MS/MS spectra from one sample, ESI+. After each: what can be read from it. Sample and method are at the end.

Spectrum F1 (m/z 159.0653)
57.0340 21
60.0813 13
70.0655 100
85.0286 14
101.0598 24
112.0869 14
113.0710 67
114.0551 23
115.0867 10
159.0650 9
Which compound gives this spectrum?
Small ions: 114.0551 C5H8NO2+, 113.0710 C5H9N2O+, 101.0598 C5H9O2+, 85.0286 C4H5O2+, 57.0340 C3H5O+. Retention time: 0.3 min.

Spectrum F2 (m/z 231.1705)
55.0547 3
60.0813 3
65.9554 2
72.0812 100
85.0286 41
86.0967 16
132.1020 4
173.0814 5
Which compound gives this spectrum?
C11H23N2O3+; most likely C11H22N2O3 as [M+H]+. No structure assigned. Class: Carboxylic acids and derivatives. Confidence 0.98. Retention time: 0.6 min.
Peak assignments: m/z 86.0967 C5H12N+; m/z 85.0286 C4H5O2+; m/z 72.0812 C4H10N+
Ranked candidates for C11H22N2O3 [M+H]+: Valylleucine, CC(C)CC(NC(=O)C(N)C(C)C)C(=O)O 7%; ValylIsoleucine, CCC(C)C(NC(=O)C(N)C(C)C)C(=O)O 7%; something else 86%

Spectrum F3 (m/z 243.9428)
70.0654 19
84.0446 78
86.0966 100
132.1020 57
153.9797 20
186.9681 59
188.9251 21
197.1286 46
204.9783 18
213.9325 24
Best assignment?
Mass differences fit CH2O to 213.9325. Retention time: 0.4 min.

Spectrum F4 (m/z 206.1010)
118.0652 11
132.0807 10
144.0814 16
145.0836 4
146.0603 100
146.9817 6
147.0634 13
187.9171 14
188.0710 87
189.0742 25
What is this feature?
Likely Tryptophan, NC(Cc1c[nH]c2ccccc12)C(=O)O (C11H12N2O2, [M+H]+). Class: Indoles and derivatives. What was isolated is the M+1 isotope of that ion. Confidence 0.74. Retention time: 0.5 min.

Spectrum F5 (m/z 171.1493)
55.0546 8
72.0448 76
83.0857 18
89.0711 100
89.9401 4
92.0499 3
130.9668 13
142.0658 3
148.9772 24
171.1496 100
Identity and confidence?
C9H19N2O+; most likely C9H18N2O as [M+H]+. No structure assigned. Confidence 0.89. Retention time: 0.6 min.
Peak assignments: m/z 171.1496 C9H19N2O+ (precursor); m/z 89.0711 C3H9N2O+; m/z 83.0857 C6H11+; m/z 72.0448 C3H6NO+; m/z 55.0546 C4H7+
Ranked candidates for C9H18N2O [M+H]+: 3-Cyclohexyl-1,1-dimethylurea, CN(C)C(=O)NC1CCCCC1 28%; something else 72%

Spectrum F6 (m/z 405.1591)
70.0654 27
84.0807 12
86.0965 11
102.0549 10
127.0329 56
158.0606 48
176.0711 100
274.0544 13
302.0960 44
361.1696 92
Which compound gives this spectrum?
Mass differences fit CO2 to 361.1696. Formula candidates: C19H25N4O4S+ (score 0.55, explains 79%). The first would be C19H24N4O4S as [M+H]+. If C19H25N4O4S+: peaks explained: 361.1696 C18H25N4O2S+, 302.0960 C15H16N3O2S+, 274.0544 C14H12NO3S+, 176.0711 C10H10NO2+, 158.0606 C10H8NO+, 127.0329 C5H7N2S+, 102.0549 C4H8NO2+, 86.0965 C5H12N+, 84.0807 C5H10N+, 70.0654 C4H8N+. Retention time: 0.4 min.

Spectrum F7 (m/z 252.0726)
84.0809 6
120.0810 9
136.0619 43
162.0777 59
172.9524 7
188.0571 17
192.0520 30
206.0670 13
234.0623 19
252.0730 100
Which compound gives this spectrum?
[M+H]+ of C9H9N5O4; best candidate, uncertain: 2-(9H-purin-6-ylamino)butanedioic acid, O=C(O)CC(Nc1ncnc2[nH]cnc12)C(=O)O. Class: Carboxylic acids and derivatives. Confidence 0.69. Retention time: 0.3 min.
Peak assignments: m/z 252.0730 C9H10N5O4+ (precursor); m/z 234.0623 C9H8N5O3+; m/z 206.0670 C8H8N5O2+; m/z 192.0520 C7H6N5O2+; m/z 188.0571 C8H6N5O+; m/z 162.0777 C7H8N5+; m/z 136.0619 C5H6N5+
Ranked candidates for C9H9N5O4 [M+H]+: 2-(9H-purin-6-ylamino)butanedioic acid, O=C(O)CC(Nc1ncnc2[nH]cnc12)C(=O)O 69%; something else 31%

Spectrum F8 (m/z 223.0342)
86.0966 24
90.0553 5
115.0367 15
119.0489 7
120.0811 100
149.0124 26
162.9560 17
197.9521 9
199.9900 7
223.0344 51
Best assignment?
Unknown. Retention time: 0.4 min.

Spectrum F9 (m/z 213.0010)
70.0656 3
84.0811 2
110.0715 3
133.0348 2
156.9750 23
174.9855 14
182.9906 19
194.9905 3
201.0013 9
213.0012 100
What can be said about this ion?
Mass differences fit H2O to 194.9905, CH2O to 182.9906. Retention time: 0.3 min.

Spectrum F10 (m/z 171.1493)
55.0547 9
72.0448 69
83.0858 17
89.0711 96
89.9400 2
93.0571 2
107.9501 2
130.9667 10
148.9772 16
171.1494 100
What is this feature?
C9H19N2O+; most likely C9H18N2O as [M+H]+. No structure assigned. Confidence 0.90. Retention time: 1.1 min.
Peak assignments: m/z 171.1494 C9H19N2O+ (precursor); m/z 89.0711 C3H9N2O+; m/z 83.0858 C6H11+; m/z 72.0448 C3H6NO+; m/z 55.0547 C4H7+
Ranked candidates for C9H18N2O [M+H]+: 3-Cyclohexyl-1,1-dimethylurea, CN(C)C(=O)NC1CCCCC1 28%; something else 72%

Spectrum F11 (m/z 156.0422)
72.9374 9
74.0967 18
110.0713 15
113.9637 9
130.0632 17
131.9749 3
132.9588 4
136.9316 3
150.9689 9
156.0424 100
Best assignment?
Reads as inorganic or metal-containing ion. This scan alone may not settle the call. Confidence 0.78. Retention time: 0.8 min.

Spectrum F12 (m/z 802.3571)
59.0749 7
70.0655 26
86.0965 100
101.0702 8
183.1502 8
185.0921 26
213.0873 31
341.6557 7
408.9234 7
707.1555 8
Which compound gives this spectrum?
C32H52N9O15+; most likely C32H51N9O15 as [M+H]+. No structure assigned. This scan alone may not settle the call. Confidence 0.70. Retention time: 0.4 min.
Peak assignments: m/z 213.0873 C9H13N2O4+; m/z 185.0921 C8H13N2O3+; m/z 183.1502 C10H19N2O+; m/z 101.0702 C4H9N2O+; m/z 86.0965 C5H12N+; m/z 70.0655 C4H8N+
Ranked candidates for C32H51N9O15 [M+H]+: CCC(C)C(NC(=O)C1CCCN1C(=O)C(N)CC(=O)O)C(=O)NC(CCC(N)=O)C(=O)NC(CC(N)=O)C(=O)NC(C(=O)NC(CC(=O)O)C(=O)O)C(C)O (in silico) 11%; something else 89%

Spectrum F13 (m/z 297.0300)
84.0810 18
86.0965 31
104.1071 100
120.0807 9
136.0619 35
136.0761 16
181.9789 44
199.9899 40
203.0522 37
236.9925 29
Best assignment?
Small ions: 86.0965 C5H12N+, 84.0810 C5H10N+. Possible markers: 86.0965 (leucine or isoleucine immonium), 84.0810 (lysine or pipecolate immonium). Retention time: 0.3 min.

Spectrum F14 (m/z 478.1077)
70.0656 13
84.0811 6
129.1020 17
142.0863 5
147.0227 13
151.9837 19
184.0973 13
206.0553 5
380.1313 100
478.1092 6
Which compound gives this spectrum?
Mass differences fit H3PO4 to 380.1313. Small ions: 129.1020 C6H13N2O+, 84.0811 C5H10N+, 70.0656 C4H8N+. Retention time: 0.3 min.

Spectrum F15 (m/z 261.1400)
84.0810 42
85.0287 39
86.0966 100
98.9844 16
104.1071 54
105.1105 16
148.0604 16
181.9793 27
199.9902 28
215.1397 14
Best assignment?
Small ions: 104.1071 C5H14NO+, 86.0966 C5H12N+, 84.0810 C5H10N+. Possible markers: 104.1071 (choline), 86.0966 (leucine or isoleucine immonium), 84.0810 (lysine or pipecolate immonium). Retention time: 0.4 min.

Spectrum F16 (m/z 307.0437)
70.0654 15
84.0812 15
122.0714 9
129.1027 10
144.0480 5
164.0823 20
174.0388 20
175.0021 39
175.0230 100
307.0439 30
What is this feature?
Ion formula probably C10H12KN4O5+. This ion alone may not settle the call. Confidence 0.55. Retention time: 0.3 min.
Peak assignments: m/z 307.0439 C10H12KN4O5+ (precursor); m/z 175.0021 C5H4KN4O+; m/z 174.0388 C4H6N4O4+•; m/z 164.0823 C8H10N3O+; m/z 122.0714 C6H8N3+; m/z 84.0812 C5H10N+; m/z 70.0654 C4H8N+

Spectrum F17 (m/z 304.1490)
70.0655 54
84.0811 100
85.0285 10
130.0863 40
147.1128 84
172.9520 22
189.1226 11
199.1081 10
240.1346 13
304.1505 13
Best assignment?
Ion formula probably C12H22N3O6+. Confidence 0.79. Retention time: 0.5 min.
Peak assignments: m/z 304.1505 C12H22N3O6+ (precursor); m/z 240.1346 C11H18N3O3+; m/z 199.1081 C9H15N2O3+; m/z 147.1128 C6H15N2O2+; m/z 130.0863 C6H12NO2+; m/z 85.0285 C4H5O2+; m/z 84.0811 C5H10N+; m/z 70.0655 C4H8N+

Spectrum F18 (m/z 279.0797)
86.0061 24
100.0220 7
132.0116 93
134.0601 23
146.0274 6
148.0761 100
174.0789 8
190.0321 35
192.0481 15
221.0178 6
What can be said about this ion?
[M+H]+ of C13H14N2O3S; best candidate, uncertain: O=C(O)C1CSC(Cc2c[nH]c3ccc(O)cc23)N1. Confidence 0.70. Retention time: 0.5 min.
Peak assignments: m/z 192.0481 C10H10NOS+; m/z 190.0321 C10H8NOS+; m/z 148.0761 C9H10NO+; m/z 146.0274 C5H8NO2S+; m/z 134.0601 C8H8NO+; m/z 132.0116 C4H6NO2S+; m/z 100.0220 C4H6NS+; m/z 86.0061 C3H4NS+
Ranked candidates for C13H14N2O3S [M+H]+: O=C(O)C1CSC(Cc2c[nH]c3ccc(O)cc23)N1 70%; something else 30%

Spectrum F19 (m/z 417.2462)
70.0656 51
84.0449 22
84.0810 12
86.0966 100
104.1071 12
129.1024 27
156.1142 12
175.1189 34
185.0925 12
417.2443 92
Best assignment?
C17H33N6O6+; most likely C17H32N6O6 as [M+H]+. No structure assigned. Class: Polypeptides. Confidence 0.91. Retention time: 0.4 min.
Peak assignments: m/z 417.2443 C17H33N6O6+ (precursor); m/z 185.0925 C8H13N2O3+; m/z 175.1189 C6H15N4O2+; m/z 156.1142 C7H14N3O+; m/z 129.1024 C6H13N2O+; m/z 104.1071 C5H14NO+; m/z 86.0966 C5H12N+; m/z 84.0810 C5H10N+; m/z 84.0449 C4H6NO+; m/z 70.0656 C4H8N+
Ranked candidates for C17H32N6O6 [M+H]+: glutamylleucylarginine, CC(C)CC(NC(=O)C(N)CCC(=O)O)C(=O)NC(CCCN=C(N)N)C(=O)O 9%; CC(C)CC(NC(=O)CCC(N)C(=O)O)C(=O)NC(CCCN=C(N)N)C(=O)O 6%; leucylglutamylarginine, CC(C)CC(N)C(=O)NC(CCC(=O)O)C(=O)NC(CCCN=C(N)N)C(=O)O 4%; something else 81%

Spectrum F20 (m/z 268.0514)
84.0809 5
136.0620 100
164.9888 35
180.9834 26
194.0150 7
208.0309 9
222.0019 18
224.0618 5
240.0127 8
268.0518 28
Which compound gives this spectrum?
Composition C9H15KN3O2S+; not identified further. This ion alone may not settle the call. Retention time: 0.3 min.

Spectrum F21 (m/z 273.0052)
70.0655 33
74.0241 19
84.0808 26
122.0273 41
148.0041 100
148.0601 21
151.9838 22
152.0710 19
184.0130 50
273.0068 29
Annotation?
Small ions: 70.0655 C4H8N+. Possible markers: 70.0655 (proline immonium). Retention time: 0.3 min.

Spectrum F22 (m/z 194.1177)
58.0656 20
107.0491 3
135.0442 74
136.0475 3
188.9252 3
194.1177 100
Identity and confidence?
[M]+ of C11H16NO2; best candidate, uncertain: (4-carboxyphenyl)methyl-trimethylazanium, C[N+](C)(C)Cc1ccc(C(=O)O)cc1. Confidence 0.58. Retention time: 1.1 min.
Peak assignments: m/z 194.1177 C11H16NO2+ (precursor); m/z 135.0442 C8H7O2+; m/z 107.0491 C7H7O+; m/z 58.0656 C3H8N+
Ranked candidates for C11H16NO2 [M]+: (4-carboxyphenyl)methyl-trimethylazanium, C[N+](C)(C)Cc1ccc(C(=O)O)cc1 58%; (3-carboxyphenyl)methyl-trimethylazanium, C[N+](C)(C)Cc1cccc(C(=O)O)c1 6%; something else 36%

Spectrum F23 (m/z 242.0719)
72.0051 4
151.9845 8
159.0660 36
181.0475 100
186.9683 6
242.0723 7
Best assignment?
Likely triacetin, CC(=O)OCC(COC(C)=O)OC(C)=O or a close isomer (C9H14O6, [M+Na]+). What was isolated is the M+1 isotope of that ion. Confidence 0.75. Retention time: 0.7 min.

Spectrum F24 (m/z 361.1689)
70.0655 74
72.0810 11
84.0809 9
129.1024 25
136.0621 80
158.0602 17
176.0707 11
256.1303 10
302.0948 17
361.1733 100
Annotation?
Mass differences fit C3H9N to 302.0948. Small ions: 136.0621 C5H6N5+, 129.1024 C6H13N2O+, 84.0809 C5H10N+, 72.0810 C4H10N+, 70.0655 C4H8N+. Possible markers: 136.0621 (protonated adenine), 70.0655 (proline immonium). Retention time: 0.4 min.

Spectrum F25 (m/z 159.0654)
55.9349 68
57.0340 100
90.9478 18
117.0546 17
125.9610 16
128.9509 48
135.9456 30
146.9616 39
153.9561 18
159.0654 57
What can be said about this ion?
Ion formula probably C7H11O4+. Retention time: 0.8 min.

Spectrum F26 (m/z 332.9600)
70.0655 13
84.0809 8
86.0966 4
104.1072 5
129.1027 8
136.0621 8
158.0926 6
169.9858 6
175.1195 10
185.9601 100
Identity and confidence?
Reads as inorganic or metal-containing ion. This scan alone may not settle the call. Confidence 0.70. Retention time: 0.3 min.

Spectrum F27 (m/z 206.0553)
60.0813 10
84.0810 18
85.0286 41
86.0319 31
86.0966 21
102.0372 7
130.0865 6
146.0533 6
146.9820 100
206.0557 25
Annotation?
[M+Na]+ of C5H14NO4P; best candidate, uncertain: Phosphocholine, C[N+](C)(C)CCOP(=O)([O-])O. Confidence 0.66. Retention time: 0.3 min.
Peak assignments: m/z 206.0557 C5H14NNaO4P+ (precursor); m/z 146.9820 C2H5NaO4P+; m/z 86.0966 C5H12N+; m/z 84.0810 C5H10N+; m/z 60.0813 C3H10N+
Ranked candidates for C5H14NO4P [M+Na]+: Phosphocholine, C[N+](C)(C)CCOP(=O)([O-])O 66%; something else 34%

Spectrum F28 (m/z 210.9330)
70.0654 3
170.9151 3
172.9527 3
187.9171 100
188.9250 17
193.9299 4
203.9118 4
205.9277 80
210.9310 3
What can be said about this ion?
Reads as inorganic or metal-containing ion. Confidence 0.80. Retention time: 0.4 min.

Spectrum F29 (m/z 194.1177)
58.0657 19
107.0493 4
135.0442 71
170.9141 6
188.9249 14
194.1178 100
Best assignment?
Tentatively (4-carboxyphenyl)methyl-trimethylazanium, C[N+](C)(C)Cc1ccc(C(=O)O)cc1 or a related isomer (C11H16NO2, [M]+). Class: Benzene and substituted derivatives. Confidence 0.52. Retention time: 0.6 min.
Peak assignments: m/z 194.1178 C11H16NO2+ (precursor); m/z 135.0442 C8H7O2+; m/z 107.0493 C7H7O+; m/z 58.0657 C3H8N+
Ranked candidates for C11H16NO2 [M]+: (4-carboxyphenyl)methyl-trimethylazanium, C[N+](C)(C)Cc1ccc(C(=O)O)cc1 43%; (3-carboxyphenyl)methyl-trimethylazanium, C[N+](C)(C)Cc1cccc(C(=O)O)c1 3%; something else 54%

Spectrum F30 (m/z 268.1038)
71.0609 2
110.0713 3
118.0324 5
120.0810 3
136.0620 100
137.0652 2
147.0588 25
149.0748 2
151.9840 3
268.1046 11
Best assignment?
C10H14N5O4+; most likely C10H13N5O4 as [M+H]+. No structure assigned. Class: Purine nucleosides. Confidence 0.82. Retention time: 0.4 min.
Peak assignments: m/z 268.1046 C10H14N5O4+ (precursor); m/z 136.0620 C5H6N5+
Ranked candidates for C10H13N5O4 [M+H]+: Adenosine, Nc1ncnc2c1ncn2C1OC(CO)C(O)C1O 23%; 2-(hydroxymethyl)-5-(2-imino-1H-purin-9-yl)oxolane-3,4-diol, N=c1nc2c(c[nH]1)ncn2C1OC(CO)C(O)C1O 4%; 2-(6-aminopurin-9-yl)-5-methoxyoxolane-3,4-diol, COC1OC(n2cnc3c(N)ncnc32)C(O)C1O 3%; something else 70%

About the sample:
Source: Mus musculus
Mass spectrometer: Q Exactive
Extract: methanol-water (1:1)
Material: jejunum
Method: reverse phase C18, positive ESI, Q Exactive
Title: ABX 3D Mouse Plates 1-16
Tags: 3DMouse
